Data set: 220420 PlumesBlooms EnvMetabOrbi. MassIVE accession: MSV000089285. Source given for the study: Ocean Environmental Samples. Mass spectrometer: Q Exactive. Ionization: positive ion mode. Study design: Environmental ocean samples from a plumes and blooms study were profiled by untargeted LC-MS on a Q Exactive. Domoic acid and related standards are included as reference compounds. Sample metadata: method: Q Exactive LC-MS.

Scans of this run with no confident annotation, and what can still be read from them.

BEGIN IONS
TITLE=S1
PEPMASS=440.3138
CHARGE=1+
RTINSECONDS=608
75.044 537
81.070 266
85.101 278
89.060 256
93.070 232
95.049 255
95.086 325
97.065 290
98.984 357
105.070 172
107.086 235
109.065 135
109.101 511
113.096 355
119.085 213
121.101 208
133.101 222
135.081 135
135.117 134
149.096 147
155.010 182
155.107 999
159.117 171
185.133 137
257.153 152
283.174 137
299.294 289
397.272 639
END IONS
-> Formula candidates: C21H47NO6P+, score 0.75. Top candidate: [M+H]+ of C21H46NO6P. Assuming C21H47NO6P+: assigned ions: 397.272 C19H42O6P+, 299.294 C19H39O2+, 185.133 C14H17+, 159.117 C12H15+, 155.107 C9H15O2+, 155.010 C3H8O5P+, 149.096 C10H13O+, 135.117 C10H15+, 135.081 C9H11O+, 133.101 C10H13+, 121.101 C9H13+, 119.085 C9H11+, 113.096 C7H13O+, 109.101 C8H13+, 109.065 C7H9O+, 107.086 C8H11+, 105.070 C8H9+, 98.984 H4O4P+, 97.065 C6H9O+, 95.086 C7H11+, 95.049 C6H7O+, 93.070 C7H9+, 85.101 C6H13+, 81.070 C6H9+, 75.044 C3H7O2+. Mass differences fit C2H8NO4P to 299.294.

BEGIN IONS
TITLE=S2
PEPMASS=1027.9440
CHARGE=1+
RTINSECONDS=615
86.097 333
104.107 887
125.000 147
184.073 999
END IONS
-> Low-mass fragments fit 104.107 C5H14NO+, 86.097 C5H12N+. Often a marker: 104.107 (choline); isomers are possible.

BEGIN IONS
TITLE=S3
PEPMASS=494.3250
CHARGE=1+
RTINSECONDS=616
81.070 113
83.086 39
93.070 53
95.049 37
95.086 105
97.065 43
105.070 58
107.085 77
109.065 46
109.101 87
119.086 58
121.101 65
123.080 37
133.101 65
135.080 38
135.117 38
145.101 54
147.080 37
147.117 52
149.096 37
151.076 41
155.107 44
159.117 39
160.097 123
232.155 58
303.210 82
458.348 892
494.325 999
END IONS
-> Mass differences fit HCl to 458.348. Low-mass fragments fit 160.097 C7H14NO3+, 147.117 C11H15+, 145.101 C11H13+, 133.101 C10H13+, 121.101 C9H13+, 119.086 C9H11+, 109.101 C8H13+, 109.065 C7H9O+, 107.085 C8H11+, 105.070 C8H9+, 95.086 C7H11+, 93.070 C7H9+, 81.070 C6H9+.
